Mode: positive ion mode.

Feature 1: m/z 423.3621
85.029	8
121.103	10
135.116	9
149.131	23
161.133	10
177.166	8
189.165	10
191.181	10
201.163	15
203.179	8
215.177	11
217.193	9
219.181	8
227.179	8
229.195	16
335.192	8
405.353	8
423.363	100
The ion is C30H47O+. Retention time: 433 s.

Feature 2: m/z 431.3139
106.049	32	C3H8NO3+
145.059	40	C5H9N2O3+
163.076	11	C10H11O2+
251.238	10	C17H31O+ (C5H12N2O5 lost)
271.203	9	C14H27N2O3+ (C8H16O3 lost)
273.222	13	C19H29O+ (C3H14N2O5 lost)
280.265	9	C18H34NO+ (C4H9NO5 lost)
308.145	7
309.108	6
326.269	100	C19H36NO3+ (C3H7NO3 lost)
327.269	8
413.252	9
413.297	44
413.345	14
414.307	12
417.217	7
429.309	9
431.312	30	C22H43N2O6+ precursor
Ion formula probably C22H43N2O6+. This scan alone may not settle the call. Confidence 0.78. Retention time: 434 s.

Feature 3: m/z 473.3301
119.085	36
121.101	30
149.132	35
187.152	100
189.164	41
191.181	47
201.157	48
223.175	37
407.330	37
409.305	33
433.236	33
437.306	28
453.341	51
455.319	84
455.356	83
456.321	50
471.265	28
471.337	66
Ion formula probably C29H45O5+. This scan alone may not settle the call. Much of the strong signal is not assigned to this ion. Retention time: 434 s.

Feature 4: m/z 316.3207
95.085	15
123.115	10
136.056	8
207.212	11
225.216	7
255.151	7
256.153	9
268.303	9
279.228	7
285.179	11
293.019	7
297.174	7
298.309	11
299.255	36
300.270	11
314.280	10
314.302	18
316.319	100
Ion formula probably C19H42NO2+. Retention time: 435 s.

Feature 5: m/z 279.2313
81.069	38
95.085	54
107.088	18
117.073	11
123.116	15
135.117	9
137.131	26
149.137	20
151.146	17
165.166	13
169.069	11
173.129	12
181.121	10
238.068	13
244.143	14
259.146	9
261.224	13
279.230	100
The ion is C18H31O2+. Retention time: 435 s.

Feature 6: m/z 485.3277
119.086	23	C9H11+
185.132	15	C14H17+
201.161	17
203.172	14
215.141	14
217.158	19	C15H21O+
219.139	27	C14H19O2+
247.168	16	C16H23O2+
339.233	23	C23H31O2+ (C7H14O3 lost)
393.317	16	C28H41O+ (C2H4O4 lost)
421.312	37	C29H41O2+ (CH2O2 + H2O lost)
422.314	21
439.326	30
449.305	29	C30H41O3+ (2 H2O lost)
467.317	100	C30H43O4+ (H2O lost)
468.324	47	C30H44O4+•
483.308	24
485.328	61	C30H45O5+ precursor
Likely formula C30H44O5 ([M+H]+, ion C30H45O5+). Confidence 0.87. Retention time: 435 s.
Chance of each structure for C30H44O5 [M+H]+: C=C(C)C1CCC2(C(=O)O)CCC3(C(=O)O)C(CCC4C5(C)CCC(=O)C(C)(C)C5CCC43C)C12: 7%; Fupenzic acid, CC1CCC2(C(=O)O)CCC3(C)C(=CCC4C5(C)C=C(O)C(=O)C(C)(C)C5CCC43C)C2C1(C)O: 7%; none of these: 86%

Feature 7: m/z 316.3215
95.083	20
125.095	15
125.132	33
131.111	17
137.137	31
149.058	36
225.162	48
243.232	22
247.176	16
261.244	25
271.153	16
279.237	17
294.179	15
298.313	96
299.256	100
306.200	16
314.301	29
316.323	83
Ion formula probably C19H42NO2+. Much of the strong signal is not assigned to this ion. Retention time: 436 s.

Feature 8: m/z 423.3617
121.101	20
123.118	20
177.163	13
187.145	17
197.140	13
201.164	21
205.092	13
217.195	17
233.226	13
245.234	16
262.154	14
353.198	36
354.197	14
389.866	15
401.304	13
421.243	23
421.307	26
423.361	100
The ion is C30H47O+. This scan alone may not settle the call. Much of the strong signal is not assigned to this ion. Retention time: 436 s.

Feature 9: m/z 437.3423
109.099	9
119.084	10
121.101	7	C9H13+
123.117	7	C9H15+
133.102	6	C10H13+
135.117	6	C10H15+
145.101	12	C11H13+
147.115	10
149.131	12	C11H17+
175.146	7
177.167	7
189.162	26
201.164	12	C15H21+
203.177	11
215.178	19	C16H23+
255.212	7	C19H27+ (C11H18O2 lost)
391.333	19	C29H43+ (CH2O2 lost)
437.341	100	C30H45O2+ precursor
The ion is C30H45O2+. Class: Prenol lipids. Confidence 1.00. Retention time: 437 s.

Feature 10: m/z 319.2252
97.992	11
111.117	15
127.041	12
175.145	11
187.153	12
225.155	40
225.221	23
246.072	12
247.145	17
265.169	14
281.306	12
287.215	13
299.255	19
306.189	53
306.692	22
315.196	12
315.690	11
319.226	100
Ion formula probably C18H32NaO3+. This ion alone may not settle the call. Much of the strong signal is not assigned to this ion. Retention time: 437 s.

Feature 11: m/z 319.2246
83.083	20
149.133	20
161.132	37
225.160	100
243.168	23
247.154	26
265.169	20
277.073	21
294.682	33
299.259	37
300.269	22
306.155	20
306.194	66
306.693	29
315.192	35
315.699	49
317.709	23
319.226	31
Ion formula probably C18H32NaO3+. This ion alone may not settle the call. Much of the strong signal is not assigned to this ion. Retention time: 438 s.

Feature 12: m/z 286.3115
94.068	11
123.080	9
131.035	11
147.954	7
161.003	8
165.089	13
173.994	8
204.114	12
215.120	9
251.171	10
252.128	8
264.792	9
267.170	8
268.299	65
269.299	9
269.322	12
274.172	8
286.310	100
Likely formula C18H39NO ([M+H]+, ion C18H40NO+). Retention time: 439 s.

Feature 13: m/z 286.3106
78.034	11
89.060	9
107.086	11
136.936	12
148.115	8
169.138	7
196.956	11
227.206	7
256.127	9
265.119	7
266.840	10
267.119	9
268.139	7
268.300	100	C18H38N+ (H2O lost)
269.300	13
276.165	9
284.078	7
286.310	95	C18H40NO+ precursor
A weak lead: SPB 18:0;O, C18H39NO, [M+H]+. Confidence 0.52. Retention time: 440 s.

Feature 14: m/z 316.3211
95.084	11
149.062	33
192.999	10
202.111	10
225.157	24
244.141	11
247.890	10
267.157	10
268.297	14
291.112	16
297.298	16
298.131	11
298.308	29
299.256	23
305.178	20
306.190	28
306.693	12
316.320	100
Ion formula probably C19H42NO2+. Much of the strong signal is not assigned to this ion. Retention time: 440 s.

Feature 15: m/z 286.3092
81.071	8	C6H9+
83.086	5	C6H11+
97.099	7
148.110	6
190.910	8
200.215	6
231.031	6
231.091	6
235.162	6
239.988	6
244.261	6
262.286	9
263.136	8
268.300	100	C18H38N+ (H2O lost)
269.302	12
283.114	6
284.297	6
286.309	79	C18H40NO+ precursor
A weak lead: SPB 18:0;O, C18H39NO, [M+H]+. Confidence 0.52. Retention time: 441 s.

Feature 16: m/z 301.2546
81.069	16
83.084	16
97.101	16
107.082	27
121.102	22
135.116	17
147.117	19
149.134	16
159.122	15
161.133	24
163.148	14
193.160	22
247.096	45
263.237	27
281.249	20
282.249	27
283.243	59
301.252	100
Ion formula probably C21H33O+. Retention time: 442 s.

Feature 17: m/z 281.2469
81.071	19	C6H9+
83.087	24	C6H11+ (C12H22O2 lost)
95.087	22	C7H11+ (C11H22O2 lost)
97.100	16	C7H13+ (C11H20O2 lost)
109.101	10	C8H13+ (C10H20O2 lost)
111.118	23
121.098	14
135.116	9	C10H15+ (C8H18O2 lost)
137.096	6	C9H13O+ (C9H20O lost)
163.147	8	C12H19+ (C6H14O2 lost)
175.149	12
193.160	11	C13H21O+ (C5H12O lost)
221.188	7
221.230	9
245.225	23	C18H29+ (2 H2O lost)
263.237	45	C18H31O+ (H2O lost)
264.236	10
281.248	100	C18H33O2+ precursor
Likely formula C18H32O2 ([M+H]+, ion C18H33O2+). Class: Fatty Acyls. Confidence 0.80. Retention time: 444 s.

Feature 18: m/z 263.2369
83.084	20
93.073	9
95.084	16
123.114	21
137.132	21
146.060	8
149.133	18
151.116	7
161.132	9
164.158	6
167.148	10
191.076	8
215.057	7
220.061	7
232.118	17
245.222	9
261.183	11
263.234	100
Low-mass fragments fit 149.133 C11H17+, 137.132 C10H17+, 83.084 C6H11+. Formula: undetermined. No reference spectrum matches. Retention time: 444 s.

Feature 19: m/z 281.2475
81.069	16	C6H9+
83.085	21	C6H11+ (C12H22O2 lost)
95.085	17	C7H11+ (C11H22O2 lost)
97.101	27	C7H13+ (C11H20O2 lost)
109.100	11	C8H13+ (C10H20O2 lost)
111.118	13	C8H15+ (C10H18O2 lost)
121.100	8	C9H13+ (C9H20O2 lost)
123.116	9	C9H15+ (C9H18O2 lost)
133.101	14	C10H13+ (C8H20O2 lost)
135.116	9	C10H15+ (C8H18O2 lost)
137.096	8	C9H13O+ (C9H20O lost)
153.129	9
161.133	10
163.146	8
179.143	11	C12H19O+ (C6H14O lost)
245.227	16	C18H29+ (2 H2O lost)
263.236	30	C18H31O+ (H2O lost)
281.247	100	C18H33O2+ precursor
Likely formula C18H32O2 ([M+H]+, ion C18H33O2+). Class: Fatty Acyls. Confidence 0.82. Retention time: 445 s.

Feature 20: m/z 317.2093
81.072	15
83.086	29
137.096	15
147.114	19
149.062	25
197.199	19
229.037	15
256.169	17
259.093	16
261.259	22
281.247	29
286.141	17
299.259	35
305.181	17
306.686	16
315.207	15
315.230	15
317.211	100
The ion is C18H30NaO3+. This ion alone may not settle the call. Much of the strong signal is not assigned to this ion. Retention time: 446 s.

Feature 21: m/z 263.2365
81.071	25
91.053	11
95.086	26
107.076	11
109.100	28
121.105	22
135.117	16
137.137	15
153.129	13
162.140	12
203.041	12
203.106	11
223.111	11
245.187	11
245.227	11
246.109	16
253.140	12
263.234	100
Low-mass fragments fit 135.117 C10H15+, 95.086 C7H11+, 81.071 C6H9+. Formula: undetermined. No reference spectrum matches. Retention time: 447 s.

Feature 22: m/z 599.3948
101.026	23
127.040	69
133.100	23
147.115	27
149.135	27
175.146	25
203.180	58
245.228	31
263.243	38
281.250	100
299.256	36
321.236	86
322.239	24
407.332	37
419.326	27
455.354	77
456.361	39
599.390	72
Ion formula probably C36H55O7+. Retention time: 447 s.

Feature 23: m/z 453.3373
95.086	20	C7H11+
109.101	22	C8H13+
121.104	17
123.116	14	C9H15+
149.133	27	C11H17+
161.132	19	C12H17+
163.148	15	C12H19+
189.165	26	C14H21+
259.170	38	C17H23O2+ (C13H22O lost)
285.182	18
313.218	16	C21H29O2+ (C9H16O lost)
395.295	26	C27H39O2+ (C3H6O lost)
423.325	20	C29H43O2+ (CH2O lost)
435.326	65	C30H43O2+ (H2O lost)
436.335	26	C30H44O2+•
450.359	88
451.365	66
453.334	100	C30H45O3+ precursor
Ion formula probably C30H45O3+. Confidence 0.83. Retention time: 447 s.

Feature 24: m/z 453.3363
81.071	20	C6H9+
95.086	34	C7H11+
109.101	15	C8H13+
123.119	19
149.133	22	C11H17+
159.116	15	C12H15+
161.132	22	C12H17+
173.135	15
189.163	27	C14H21+
201.164	19	C15H21+
207.177	17
259.168	43	C17H23O2+ (C13H22O lost)
287.197	21
423.323	16	C29H43O2+ (CH2O lost)
435.327	74	C30H43O2+ (H2O lost)
450.357	88
451.360	84
453.336	100	C30H45O3+ precursor
Ion formula probably C30H45O3+. Confidence 0.83. Retention time: 448 s.

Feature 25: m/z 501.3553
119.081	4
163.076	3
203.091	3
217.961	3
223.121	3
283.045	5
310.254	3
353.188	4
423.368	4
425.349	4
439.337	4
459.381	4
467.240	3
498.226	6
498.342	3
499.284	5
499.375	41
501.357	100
The ion is C29H50NaO5+. This ion alone may not settle the call. Retention time: 449 s.

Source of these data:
Sample origin: Mus musculus
Mass spectrometer: maXis
Study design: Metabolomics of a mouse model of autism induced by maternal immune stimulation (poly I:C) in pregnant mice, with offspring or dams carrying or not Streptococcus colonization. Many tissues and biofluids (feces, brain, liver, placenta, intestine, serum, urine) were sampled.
Material: cecum
Treatment: poly I:C, Streptococcus
Project: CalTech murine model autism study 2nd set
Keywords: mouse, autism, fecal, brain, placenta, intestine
